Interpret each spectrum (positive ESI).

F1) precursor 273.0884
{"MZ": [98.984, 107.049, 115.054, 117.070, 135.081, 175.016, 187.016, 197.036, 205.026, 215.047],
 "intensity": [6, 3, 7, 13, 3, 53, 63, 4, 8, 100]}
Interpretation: Ion formula probably C12H18O5P+. It comes off at 438 s.

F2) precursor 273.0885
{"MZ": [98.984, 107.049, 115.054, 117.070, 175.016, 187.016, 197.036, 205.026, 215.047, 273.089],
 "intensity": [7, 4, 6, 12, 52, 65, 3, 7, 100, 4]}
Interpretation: Ion formula probably C12H18O5P+. It comes off at 449 s.

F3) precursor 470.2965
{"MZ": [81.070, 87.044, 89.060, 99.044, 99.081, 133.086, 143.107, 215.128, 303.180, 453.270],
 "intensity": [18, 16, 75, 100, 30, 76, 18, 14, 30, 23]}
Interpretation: Mass differences fit NH3 to 453.270. Ion C21H44NO10+, likely [M+NH4]+ of C21H40O10; structure open. It comes off at 386 s.

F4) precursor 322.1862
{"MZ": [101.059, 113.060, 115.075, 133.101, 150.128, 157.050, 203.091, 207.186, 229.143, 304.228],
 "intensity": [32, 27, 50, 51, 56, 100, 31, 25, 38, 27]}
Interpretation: Ion formula C14H28NO7+; adduct and structure open. A better scan would help confirm this. It comes off at 422 s.

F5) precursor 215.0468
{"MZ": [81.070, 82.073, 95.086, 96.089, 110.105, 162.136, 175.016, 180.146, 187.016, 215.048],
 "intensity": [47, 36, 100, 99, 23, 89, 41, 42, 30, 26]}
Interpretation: Mass differences fit C2H4 to 187.016. Ion formula C9H12O4P+; adduct and structure open. A better scan would help confirm this. Some main peaks are unassigned, so the spectrum may be mixed. It comes off at 442 s.

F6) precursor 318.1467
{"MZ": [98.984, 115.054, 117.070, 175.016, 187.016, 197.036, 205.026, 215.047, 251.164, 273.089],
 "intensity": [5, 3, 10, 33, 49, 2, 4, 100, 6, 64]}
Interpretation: Mass differences fit C2H7N to 273.089. Fragments with one fitting formula: 117.070 C9H9+. Candidate ion formulas, none certain: C14H25NO5P+ 0.44. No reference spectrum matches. It comes off at 442 s.

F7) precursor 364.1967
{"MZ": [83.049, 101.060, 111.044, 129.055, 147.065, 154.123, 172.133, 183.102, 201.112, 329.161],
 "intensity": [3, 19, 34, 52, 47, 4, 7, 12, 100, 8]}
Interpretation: Main product ions: 201.112 C10H17O4+, 147.065 C6H11O4+, 129.055 C6H9O3+. [M+NH4]+ of C16H26O8; a weak lead is 6-[4-(5-carboxypentanoyloxy)butoxy]-6-oxohexanoic acid, O=C(O)CCCCC(=O)OCCCCOC(=O)CCCCC(=O)O or something close to it. Likely class: Carboxylic acids and derivatives. It comes off at 404 s.
Possible structures for C16H26O8 [M+NH4]+ (probability): 6-[4-(5-carboxypentanoyloxy)butoxy]-6-oxohexanoic acid, O=C(O)CCCCC(=O)OCCCCOC(=O)CCCCC(=O)O (41%); 6-[3-(5-carboxypentanoyloxy)butoxy]-6-oxohexanoic acid, CC(CCOC(=O)CCCCC(=O)O)OC(=O)CCCCC(=O)O (15%); none of these (44%)

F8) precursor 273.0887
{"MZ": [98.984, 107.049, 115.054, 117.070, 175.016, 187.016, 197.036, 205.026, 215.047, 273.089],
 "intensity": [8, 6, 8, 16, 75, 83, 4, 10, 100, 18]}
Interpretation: Ion formula probably C12H18O5P+. It comes off at 444 s.

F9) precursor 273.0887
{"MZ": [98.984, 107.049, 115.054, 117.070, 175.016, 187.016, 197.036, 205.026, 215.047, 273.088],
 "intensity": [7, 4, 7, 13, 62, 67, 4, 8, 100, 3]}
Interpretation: Ion formula probably C12H18O5P+. It comes off at 432 s.

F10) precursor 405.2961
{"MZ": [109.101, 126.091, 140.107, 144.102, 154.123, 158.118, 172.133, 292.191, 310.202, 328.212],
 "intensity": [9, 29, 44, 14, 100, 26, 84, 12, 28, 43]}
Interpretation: Ion formula probably C20H41N2O6+. It comes off at 409 s.

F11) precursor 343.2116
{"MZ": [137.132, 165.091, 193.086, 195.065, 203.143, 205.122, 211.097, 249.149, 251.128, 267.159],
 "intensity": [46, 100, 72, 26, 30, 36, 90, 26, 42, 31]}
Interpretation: Ion C18H31O6+, likely [M+H]+ of C18H30O6; structure open. It comes off at 354 s.

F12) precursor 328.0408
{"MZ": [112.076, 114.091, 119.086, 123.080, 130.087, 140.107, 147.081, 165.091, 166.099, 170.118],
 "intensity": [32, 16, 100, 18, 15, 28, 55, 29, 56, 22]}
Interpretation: Fragments with one fitting formula: 123.080 C8H11O+, 119.086 C9H11+, 114.091 C6H12NO+, 112.076 C6H10NO+. Candidate ion formulas, none certain: C14H15ClNO4S+ 0.26. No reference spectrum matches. It comes off at 424 s.

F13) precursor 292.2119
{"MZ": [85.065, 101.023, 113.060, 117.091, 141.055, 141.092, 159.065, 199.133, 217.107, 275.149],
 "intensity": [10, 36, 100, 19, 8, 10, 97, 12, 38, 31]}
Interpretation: Ion C14H30NO5+, likely [M+NH4]+ of C14H26O5; structure open. It comes off at 372 s.

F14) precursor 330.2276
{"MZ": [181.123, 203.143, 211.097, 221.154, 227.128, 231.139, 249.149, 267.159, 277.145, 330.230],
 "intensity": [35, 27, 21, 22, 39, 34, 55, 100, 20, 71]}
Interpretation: Candidate ion formulas, none certain: C17H32NO5+ 0.77. Top candidate: [M+H]+ of C17H31NO5. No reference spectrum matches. It comes off at 344 s.

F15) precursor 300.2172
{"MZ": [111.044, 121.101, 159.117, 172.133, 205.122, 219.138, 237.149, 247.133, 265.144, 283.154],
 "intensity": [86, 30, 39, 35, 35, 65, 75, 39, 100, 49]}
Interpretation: Ion formula probably C16H30NO4+. A better scan would help confirm this. It comes off at 424 s.

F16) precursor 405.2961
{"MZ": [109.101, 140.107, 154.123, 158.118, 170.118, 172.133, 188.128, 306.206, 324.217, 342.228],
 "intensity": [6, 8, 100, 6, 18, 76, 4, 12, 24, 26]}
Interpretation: Ion formula probably C20H41N2O6+. This ion alone may not settle the call. It comes off at 388 s.

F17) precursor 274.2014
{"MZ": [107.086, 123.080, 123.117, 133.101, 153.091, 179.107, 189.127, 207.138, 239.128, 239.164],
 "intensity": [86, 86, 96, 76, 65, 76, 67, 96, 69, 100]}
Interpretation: Mass differences fit H2O + NH3 to 239.164. Fragments: 239.164 C14H23O3+, 123.117 C9H15+. Ion formula probably C14H28NO4+. It comes off at 366 s.

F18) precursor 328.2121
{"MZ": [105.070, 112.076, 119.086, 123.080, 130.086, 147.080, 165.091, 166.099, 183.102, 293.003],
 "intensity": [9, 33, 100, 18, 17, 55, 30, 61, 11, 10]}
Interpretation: Peaks explained: 165.091 C10H13O2+, 147.080 C10H11O+, 119.086 C9H11+. Ion formula probably C17H30NO5+. It comes off at 421 s.

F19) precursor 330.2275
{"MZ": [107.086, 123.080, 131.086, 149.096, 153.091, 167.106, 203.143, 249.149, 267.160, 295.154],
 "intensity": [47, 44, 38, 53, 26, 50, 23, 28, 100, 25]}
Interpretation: Ion C17H32NO5+, likely [M+NH4]+ of C17H28O5; structure open. It comes off at 362 s.

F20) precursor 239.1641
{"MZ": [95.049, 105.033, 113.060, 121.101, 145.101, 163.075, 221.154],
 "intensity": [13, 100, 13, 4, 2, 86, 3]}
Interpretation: Ion C14H23O3+, likely [M+H]+ of C14H22O3; structure open. It comes off at 452 s.

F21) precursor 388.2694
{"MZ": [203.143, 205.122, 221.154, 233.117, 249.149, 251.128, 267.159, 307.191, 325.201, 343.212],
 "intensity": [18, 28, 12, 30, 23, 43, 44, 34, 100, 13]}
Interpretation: Mass differences fit C2H7N to 343.212. Ion formula probably C20H38NO6+. It comes off at 347 s.

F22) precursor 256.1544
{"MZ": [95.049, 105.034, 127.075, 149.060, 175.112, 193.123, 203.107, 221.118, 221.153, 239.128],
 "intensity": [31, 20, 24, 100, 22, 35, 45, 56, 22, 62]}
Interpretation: Mass differences fit NH3 to 239.128, H2O + NH3 to 221.118. Fragment formulas: 239.128 C13H19O4+, 221.118 C13H17O3+, 203.107 C13H15O2+, 193.123 C12H17O2+. Ion C13H22NO4+, likely [M+NH4]+ of C13H18O4; structure open. It comes off at 348 s.

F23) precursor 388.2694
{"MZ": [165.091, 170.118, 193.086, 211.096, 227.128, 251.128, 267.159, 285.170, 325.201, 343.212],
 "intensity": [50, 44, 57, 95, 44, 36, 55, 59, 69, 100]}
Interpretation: Mass differences fit C2H7N to 343.212. Ion formula probably C20H38NO6+. It comes off at 354 s.

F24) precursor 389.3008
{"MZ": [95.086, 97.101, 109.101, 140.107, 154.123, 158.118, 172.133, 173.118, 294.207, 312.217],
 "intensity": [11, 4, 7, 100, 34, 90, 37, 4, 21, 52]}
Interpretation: Ion formula probably C20H41N2O5+. It comes off at 435 s.

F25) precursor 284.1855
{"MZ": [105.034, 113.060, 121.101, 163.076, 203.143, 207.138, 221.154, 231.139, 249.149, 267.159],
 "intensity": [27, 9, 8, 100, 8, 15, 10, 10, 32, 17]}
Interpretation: Mass differences fit NH3 to 267.159, H2O + NH3 to 249.149. Ion C15H26NO4+, likely [M+NH4]+ of C15H22O4; structure open. It comes off at 447 s.

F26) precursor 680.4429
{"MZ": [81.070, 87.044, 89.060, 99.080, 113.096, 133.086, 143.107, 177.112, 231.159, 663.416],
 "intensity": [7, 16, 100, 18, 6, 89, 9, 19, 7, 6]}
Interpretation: [M+NH4]+ of C30H62O15; a weak lead is OCCOCCOCCOCCOCCOCCOCCCCOCCOCCOCCOCCOCCOCCOCCO or something close to it. It comes off at 345 s.
Possible structures for C30H62O15 [M+NH4]+ (probability): CCOCCOCCOCCOCCOCCOCCOCCOCCOCCOCCOCCOCCOCCOCCO (30%); OCCOCCOCCOCCOCCOCCOCCCCOCCOCCOCCOCCOCCOCCOCCO (17%); none of these (53%)

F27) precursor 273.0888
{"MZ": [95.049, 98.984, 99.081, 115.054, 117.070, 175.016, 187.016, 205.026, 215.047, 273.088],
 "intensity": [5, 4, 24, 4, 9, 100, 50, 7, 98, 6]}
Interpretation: Ion formula probably C12H18O5P+. It comes off at 414 s.

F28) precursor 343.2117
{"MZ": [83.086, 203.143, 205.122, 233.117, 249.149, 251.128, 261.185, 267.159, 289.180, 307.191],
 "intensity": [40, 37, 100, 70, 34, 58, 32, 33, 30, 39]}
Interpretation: Mass differences fit 2 H2O to 307.191, 3 H2O to 289.180. Peaks explained: 307.191 C18H27O4+, 83.086 C6H11+. Ion formula probably C18H31O6+. It comes off at 346 s.

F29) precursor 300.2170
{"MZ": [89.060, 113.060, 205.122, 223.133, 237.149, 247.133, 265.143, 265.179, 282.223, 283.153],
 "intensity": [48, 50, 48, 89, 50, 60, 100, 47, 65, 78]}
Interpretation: Mass differences fit H2O + NH3 to 265.179. Ion C16H30NO4+, likely [M+H]+ of C16H29NO4; structure open. A better scan would help confirm this. It comes off at 444 s.

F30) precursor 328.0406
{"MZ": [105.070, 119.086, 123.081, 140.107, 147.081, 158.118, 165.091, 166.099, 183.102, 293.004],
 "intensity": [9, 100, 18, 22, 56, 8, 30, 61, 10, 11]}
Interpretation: Mass differences fit H2O + NH3 to 293.004. Fragments with one fitting formula: 123.081 C8H11O+, 119.086 C9H11+, 105.070 C8H9+. Candidate ion formulas, none certain: C14H15ClNO4S+ 0.41. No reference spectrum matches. It comes off at 419 s.

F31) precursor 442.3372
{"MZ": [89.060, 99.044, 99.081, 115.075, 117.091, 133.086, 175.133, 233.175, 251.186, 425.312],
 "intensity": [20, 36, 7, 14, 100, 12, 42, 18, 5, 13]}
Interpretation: Mass differences fit NH3 to 425.312. Peaks explained: 175.133 C9H19O3+, 117.091 C6H13O2+. [M+NH4]+ of C21H44O8, probably PPG (7), CC(O)COC(C)COC(C)COC(C)COC(C)COC(C)COC(C)CO. Likely class: Organooxygen compounds. It comes off at 434 s.
Possible structures for C21H44O8 [M+NH4]+ (probability): PPG (7), CC(O)COC(C)COC(C)COC(C)COC(C)COC(C)COC(C)CO (73%); CC(O)COCC(C)OCC(C)OCC(C)OCC(C)OCC(C)OCC(C)O (4%); none of these (23%)

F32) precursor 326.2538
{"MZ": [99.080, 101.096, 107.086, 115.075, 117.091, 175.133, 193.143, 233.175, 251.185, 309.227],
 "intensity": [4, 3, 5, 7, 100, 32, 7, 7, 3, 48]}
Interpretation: Mass differences fit NH3 to 309.227. Assigned ions: 309.227 C15H33O6+, 175.133 C9H19O3+, 117.091 C6H13O2+. [M+NH4]+ of C15H32O6; a weak lead is PPG (5), CC(O)COC(C)COC(C)COC(C)COC(C)CO or something close to it. It comes off at 336 s.
Possible structures for C15H32O6 [M+NH4]+ (probability): PPG (5), CC(O)COC(C)COC(C)COC(C)COC(C)CO (33%); OCCCOCCCOCCCOCCCOCCCO (22%); CC(O)COCC(C)OCC(C)OCC(C)OCC(C)O (in silico) (6%); CC(O)COC(C)COCC(C)OCC(C)OCC(C)O (4%); CC(O)COCC(C)OC(C)COCC(C)OC(C)CO (3%); none of these (32%)

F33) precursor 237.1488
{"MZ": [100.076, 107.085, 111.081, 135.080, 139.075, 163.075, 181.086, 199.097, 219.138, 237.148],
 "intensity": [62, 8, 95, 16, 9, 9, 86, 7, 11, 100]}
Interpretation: Mass differences fit H2O to 219.138, C4H8 to 181.086. Ion C14H21O3+, likely [M+H]+ of C14H20O3; structure open. It comes off at 413 s.

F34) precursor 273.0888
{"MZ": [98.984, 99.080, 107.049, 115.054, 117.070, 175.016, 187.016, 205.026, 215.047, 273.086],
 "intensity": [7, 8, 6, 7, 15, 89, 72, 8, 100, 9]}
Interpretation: Ion formula probably C12H18O5P+. It comes off at 420 s.

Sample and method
Source given for the study: environmental samples
Mass spectrometer: Q Exactive
Study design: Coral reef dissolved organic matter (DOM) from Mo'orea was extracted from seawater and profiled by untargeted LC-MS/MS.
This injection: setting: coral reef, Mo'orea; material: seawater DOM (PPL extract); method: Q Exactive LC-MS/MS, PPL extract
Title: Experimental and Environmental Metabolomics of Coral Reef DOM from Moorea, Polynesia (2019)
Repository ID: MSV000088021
